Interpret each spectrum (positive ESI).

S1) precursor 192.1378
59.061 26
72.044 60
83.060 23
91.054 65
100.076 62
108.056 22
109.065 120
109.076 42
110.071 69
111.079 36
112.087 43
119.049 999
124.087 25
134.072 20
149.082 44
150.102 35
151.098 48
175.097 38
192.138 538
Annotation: The ion is C12H18NO+. Class: Benzene and substituted derivatives. This scan alone may not settle the call. (p = 0.97). RT 1.0 min.
Peak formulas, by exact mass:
  192.138: C12H18NO+ precursor
  119.049: C8H7O+ loss of C4H11N
  109.065: C7H9O+ loss of C5H9N
  100.076: C5H10NO+ loss of C7H8
  91.054: C7H7+
  72.044: C3H6NO+

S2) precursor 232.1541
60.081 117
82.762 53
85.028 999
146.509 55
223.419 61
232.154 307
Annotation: The ion is C11H22NO4+. Class: Fatty Acyls. (p = 1.00). RT 2.5 min.
Peak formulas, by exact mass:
  232.154: C11H22NO4+ precursor
  85.028: C4H5O2+
  60.081: C3H10N+

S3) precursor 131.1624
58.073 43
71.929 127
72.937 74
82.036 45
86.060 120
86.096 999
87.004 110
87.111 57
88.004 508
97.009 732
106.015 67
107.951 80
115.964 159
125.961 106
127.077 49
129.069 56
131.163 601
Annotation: Unknown. RT 3.7 min.

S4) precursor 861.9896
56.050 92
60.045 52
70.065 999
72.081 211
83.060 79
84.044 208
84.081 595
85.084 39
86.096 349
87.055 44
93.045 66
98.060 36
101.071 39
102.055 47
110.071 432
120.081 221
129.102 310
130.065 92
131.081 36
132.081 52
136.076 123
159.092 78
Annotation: Low-mass fragments fit 159.092 C10H11N2+, 136.076 C8H10NO+, 132.081 C9H10N+, 130.065 C9H8N+, 129.102 C6H13N2O+, 120.081 C8H10N+, 110.071 C5H8N3+, 93.045 C5H5N2+, 86.096 C5H12N+, 84.081 C5H10N+, 84.044 C4H6NO+, 83.060 C4H7N2+, 72.081 C4H10N+, 70.065 C4H8N+, 60.045 C2H6NO+, 56.050 C3H6N+. RT 5.0 min.

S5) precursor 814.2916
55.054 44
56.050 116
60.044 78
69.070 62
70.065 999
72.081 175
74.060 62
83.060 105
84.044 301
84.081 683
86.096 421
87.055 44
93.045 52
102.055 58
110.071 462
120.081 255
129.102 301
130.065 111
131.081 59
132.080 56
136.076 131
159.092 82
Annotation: Low-mass fragments fit 159.092 C10H11N2+, 136.076 C8H10NO+, 132.080 C9H10N+, 131.081 C5H11N2O2+, 130.065 C9H8N+, 129.102 C6H13N2O+, 120.081 C8H10N+, 110.071 C5H8N3+, 102.055 C4H8NO2+, 93.045 C5H5N2+, 86.096 C5H12N+, 84.081 C5H10N+, 84.044 C4H6NO+, 83.060 C4H7N2+, 74.060 C3H8NO+, 72.081 C4H10N+, 70.065 C4H8N+, 69.070 C5H9+, 60.044 C2H6NO+, 56.050 C3H6N+. RT 5.0 min.

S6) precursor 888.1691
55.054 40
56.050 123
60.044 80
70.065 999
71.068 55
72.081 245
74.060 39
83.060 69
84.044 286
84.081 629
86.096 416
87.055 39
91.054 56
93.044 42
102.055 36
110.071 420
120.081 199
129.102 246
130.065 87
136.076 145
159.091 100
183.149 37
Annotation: Low-mass fragments fit 159.091 C10H11N2+, 136.076 C8H10NO+, 130.065 C9H8N+, 129.102 C6H13N2O+, 120.081 C8H10N+, 110.071 C5H8N3+, 91.054 C7H7+, 86.096 C5H12N+, 84.081 C5H10N+, 84.044 C4H6NO+, 83.060 C4H7N2+, 72.081 C4H10N+, 70.065 C4H8N+, 60.044 C2H6NO+, 56.050 C3H6N+. RT 5.0 min.

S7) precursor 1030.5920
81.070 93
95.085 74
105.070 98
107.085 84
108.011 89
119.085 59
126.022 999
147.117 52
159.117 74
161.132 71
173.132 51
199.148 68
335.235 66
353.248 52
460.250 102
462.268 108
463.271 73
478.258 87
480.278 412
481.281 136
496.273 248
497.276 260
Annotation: Low-mass fragments fit 173.132 C13H17+, 161.132 C12H17+, 159.117 C12H15+, 147.117 C11H15+, 119.085 C9H11+, 107.085 C8H11+, 105.070 C8H9+, 95.085 C7H11+, 81.070 C6H9+. RT 5.2 min.

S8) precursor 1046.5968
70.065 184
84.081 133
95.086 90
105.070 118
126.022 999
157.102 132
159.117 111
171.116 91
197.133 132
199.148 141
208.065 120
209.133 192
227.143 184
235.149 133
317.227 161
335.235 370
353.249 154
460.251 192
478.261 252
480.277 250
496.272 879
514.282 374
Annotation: Low-mass fragments fit 171.116 C13H15+, 159.117 C12H15+, 105.070 C8H9+, 95.086 C7H11+, 84.081 C5H10N+, 70.065 C4H8N+. RT 5.2 min.

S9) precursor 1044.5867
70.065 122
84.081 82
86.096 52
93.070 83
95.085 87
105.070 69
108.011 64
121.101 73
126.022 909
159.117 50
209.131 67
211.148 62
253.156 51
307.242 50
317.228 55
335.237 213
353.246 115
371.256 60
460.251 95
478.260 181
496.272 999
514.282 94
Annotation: Ion C52H90N3O14S2+, likely [2M+NH4]+ of C26H43NO7S; structure open. Class: Steroids and steroid derivatives. Another ion of the same compound would help confirm this. (p = 0.88). RT 5.3 min.
Peak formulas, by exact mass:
  514.282: C26H44NO7S+
  496.272: C26H42NO6S+
  353.246: C16H37N2O4S+
  335.237: C24H31O+
  211.148: C16H19+
  159.117: C12H15+
  126.022: C2H8NO3S+
  121.101: C9H13+
  108.011: C2H6NO2S+
  105.070: C8H9+
  95.085: C7H11+
  93.070: C7H9+
  86.096: C5H12N+
  84.081: C5H10N+
  70.065: C4H8N+

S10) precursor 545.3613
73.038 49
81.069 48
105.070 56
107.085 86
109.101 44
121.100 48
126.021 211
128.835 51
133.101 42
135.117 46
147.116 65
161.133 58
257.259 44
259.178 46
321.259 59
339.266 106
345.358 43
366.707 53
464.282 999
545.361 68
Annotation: Ion C28H53N2O6S+, likely [M+NH4]+ of C28H49NO6S; structure open. Class: Steroids and steroid derivatives. (p = 0.89). RT 6.4 min.
Possible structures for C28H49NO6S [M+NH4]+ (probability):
  CCOC1CCC2(C)C(C1)CC(O)C1C2CCC2(C)C(C(C)CCC(=O)NCCS(=O)(=O)O)CCC12 7%
  CCOC1CC2CC(O)CCC2(C)C2CCC3(C)C(C(C)CCC(=O)NCCS(=O)(=O)O)CCC3C12 6%
  CCOS(=O)(=O)CCNC(=O)CCC(C)C1CCC2C3C(O)CC4CC(O)CCC4(C)C3CCC12C 5%
  COC1CCC2(C)C(C1)CC(OC)C1C2CCC2(C)C(C(C)CCC(=O)NCCS(=O)(=O)O)CCC12 3%
  something else 79%
Peak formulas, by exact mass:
  545.361: C28H53N2O6S+ precursor
  464.282: C26H42NO4S+ loss of C2H11NO2
  257.259: C15H33N2O+
  161.133: C12H17+
  147.116: C11H15+
  135.117: C10H15+
  133.101: C10H13+
  126.021: C2H8NO3S+
  109.101: C8H13+
  107.085: C8H11+
  105.070: C8H9+
  81.069: C6H9+

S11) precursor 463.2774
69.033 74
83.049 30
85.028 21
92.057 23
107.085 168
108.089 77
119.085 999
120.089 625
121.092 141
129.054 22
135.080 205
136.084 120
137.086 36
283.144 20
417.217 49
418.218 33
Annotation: Low-mass fragments fit 135.080 C9H11O+, 119.085 C9H11+, 107.085 C8H11+, 69.033 C4H5O+. RT 6.7 min.

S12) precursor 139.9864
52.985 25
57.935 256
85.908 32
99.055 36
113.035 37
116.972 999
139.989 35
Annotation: Reads as inorganic or metal-containing ion. (p = 0.80). RT 6.7 min.

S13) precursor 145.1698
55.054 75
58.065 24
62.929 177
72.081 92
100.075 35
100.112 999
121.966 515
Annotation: Best ion formula, uncertain: C8H21N2+. Class: Organonitrogen compounds. (p = 0.71). RT 7.4 min.
Possible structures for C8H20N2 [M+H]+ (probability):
  1-N,1-N,3-N,3-N-tetramethylbutane-1,3-diamine, CC(CCN(C)C)N(C)C 10%
  N',N'-dimethylhexane-1,6-diamine, CN(C)CCCCCCN 7%
  N,N'-diethylbutane-1,4-diamine, CCNCCCCNCC 4%
  something else 79%
Peak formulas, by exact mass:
  100.112: C6H14N+ loss of C2H7N
  72.081: C4H10N+ loss of C4H11N
  55.054: C4H7+ loss of C4H14N2

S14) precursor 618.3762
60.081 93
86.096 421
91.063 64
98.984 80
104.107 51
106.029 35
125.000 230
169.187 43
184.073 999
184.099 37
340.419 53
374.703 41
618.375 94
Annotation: Best ion formula, uncertain: C31H57NO9P+. (p = 0.62). RT 7.6 min.
Peak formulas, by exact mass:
  618.375: C31H57NO9P+ precursor
  184.073: C5H15NO4P+
  125.000: C2H6O4P+
  104.107: C5H14NO+
  98.984: H4O4P+
  86.096: C5H12N+
  60.081: C3H10N+

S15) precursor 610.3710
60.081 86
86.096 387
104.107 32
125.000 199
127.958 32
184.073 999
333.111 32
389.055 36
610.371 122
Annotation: A weak lead: PC 21:1;O2, C29H56NO10P, [M+H]+. (p = 0.97). RT 7.7 min.
Peak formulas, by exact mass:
  610.371: C29H57NO10P+ precursor
  184.073: C5H15NO4P+
  125.000: C2H6O4P+
  86.096: C5H12N+
  60.081: C3H10N+

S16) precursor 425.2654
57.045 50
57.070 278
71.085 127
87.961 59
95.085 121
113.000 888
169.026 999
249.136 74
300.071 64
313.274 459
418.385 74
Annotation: Tentatively CCCCCCCCCCCCCCCC(=O)OCC(O)COP(=O)(O)OC or a related isomer (C20H41O7P, [M+H]+). Class: Glycerophospholipids. (p = 0.66). RT 8.0 min.
Possible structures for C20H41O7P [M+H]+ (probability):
  CCCCCCCCCCCCCCCC(=O)OCC(O)COP(=O)(O)OC 66%
  CCCCCCCCCCCCCCCC(=O)OC(CO)COP(=O)(O)OC (in silico) 3%
  something else 31%
Peak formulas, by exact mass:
  313.274: C19H37O3+
  169.026: C4H10O5P+
  113.000: CH6O4P+
  95.085: C7H11+
  71.085: C5H11+
  57.070: C4H9+

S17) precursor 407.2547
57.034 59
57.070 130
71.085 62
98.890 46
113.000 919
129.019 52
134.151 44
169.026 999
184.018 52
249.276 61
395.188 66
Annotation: Ion C20H40O6P+, likely [M+H]+ of C20H39O6P; structure open. (p = 0.80). RT 8.2 min.
Possible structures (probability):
  CCCCCCCCCCCCCCCC(=O)OCC1COP(=O)(OC)O1 as [M+H]+ (in silico) 16%
  CCCCCCCCCCCCCCCC(=O)OCC(O)COP(=O)(O)OC as [M+H-H2O]+ 9%
  something else 75%
Peak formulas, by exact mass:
  169.026: C4H10O5P+
  113.000: CH6O4P+
  71.085: C5H11+
  57.070: C4H9+
  57.034: C3H5O+

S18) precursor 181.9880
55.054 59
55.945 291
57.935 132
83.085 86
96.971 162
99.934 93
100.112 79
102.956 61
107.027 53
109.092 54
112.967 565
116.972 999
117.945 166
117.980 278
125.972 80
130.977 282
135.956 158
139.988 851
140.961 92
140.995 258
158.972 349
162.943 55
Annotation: Reads as inorganic or metal-containing ion. (p = 0.80). RT 8.3 min.

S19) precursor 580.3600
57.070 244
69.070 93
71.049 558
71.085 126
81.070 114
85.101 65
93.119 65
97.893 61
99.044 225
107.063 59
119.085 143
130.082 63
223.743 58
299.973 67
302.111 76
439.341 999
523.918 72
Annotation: The ion is C28H55NO9P+. Class: Glycerophospholipids. This scan alone may not settle the call. (p = 0.98). RT 8.5 min.
Peak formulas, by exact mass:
  439.341: C26H47O5+
  119.085: C9H11+
  99.044: C5H7O2+
  85.101: C6H13+
  81.070: C6H9+
  71.085: C5H11+
  71.049: C4H7O+
  69.070: C5H9+
  57.070: C4H9+

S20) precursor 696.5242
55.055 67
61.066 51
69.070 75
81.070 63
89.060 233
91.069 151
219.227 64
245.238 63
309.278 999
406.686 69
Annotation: Tentatively CCCCCCCCC=CCCCCCCCC(=O)OCCOCCOCCOCCOCCOCCOCCOCCOCCO or a related isomer (C36H70O11, [M+NH4]+). Class: Fatty Acyls. (p = 0.61). RT 9.1 min.
Possible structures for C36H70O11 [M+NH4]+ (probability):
  CCCCCCCCC=CCCCCCCCC(=O)OCCOCCOCCOCCOCCOCCOCCOCCOCCO 61%
  something else 39%
Peak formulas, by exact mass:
  309.278: C20H37O2+
  89.060: C4H9O2+
  81.070: C6H9+
  69.070: C5H9+
  55.055: C4H7+

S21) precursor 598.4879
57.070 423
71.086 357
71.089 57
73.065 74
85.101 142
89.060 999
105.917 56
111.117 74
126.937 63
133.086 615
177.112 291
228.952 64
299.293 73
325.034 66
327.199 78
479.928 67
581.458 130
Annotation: Tentatively CCCCCCCCCCCCCCCOCCOCCOCCOCCOCCOCCOCCOCCO or a related isomer (C31H64O9, [M+NH4]+). Class: Organooxygen compounds. (p = 0.62). RT 9.1 min.
Possible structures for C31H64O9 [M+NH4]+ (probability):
  CCCCCCCCCCCCCCCOCCOCCOCCOCCOCCOCCOCCOCCO 62%
  something else 38%
Peak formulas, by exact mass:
  299.293: C19H39O2+
  111.117: C8H15+
  85.101: C6H13+
  73.065: C4H9O+
  71.086: C5H11+
  57.070: C4H9+

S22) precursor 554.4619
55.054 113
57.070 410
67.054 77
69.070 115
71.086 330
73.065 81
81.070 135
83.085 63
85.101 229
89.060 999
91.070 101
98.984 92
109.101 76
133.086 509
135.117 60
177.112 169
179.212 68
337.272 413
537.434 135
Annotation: Tentatively CCCCCCCCCCCCCCCOCCOCCOCCOCCOCCOCCOCCO or a related isomer (C29H60O8, [M+NH4]+). Class: Organooxygen compounds. (p = 0.61). RT 9.1 min.
Possible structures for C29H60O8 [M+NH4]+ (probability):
  CCCCCCCCCCCCCCCOCCOCCOCCOCCOCCOCCOCCO 61%
  something else 39%
Peak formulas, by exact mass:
  537.434: C29H61O8+ loss of NH3
  135.117: C10H15+
  109.101: C8H13+
  85.101: C6H13+
  83.085: C6H11+
  81.070: C6H9+
  73.065: C4H9O+
  71.086: C5H11+
  69.070: C5H9+
  67.054: C5H7+
  57.070: C4H9+
  55.054: C4H7+

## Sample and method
Sample origin: Mus musculus
Acquired on: Q Exactive
Sample: extract: 70% methanol; material: gallbladder; genotype: wild type
Data set: BAAT knockout mouse metabolome
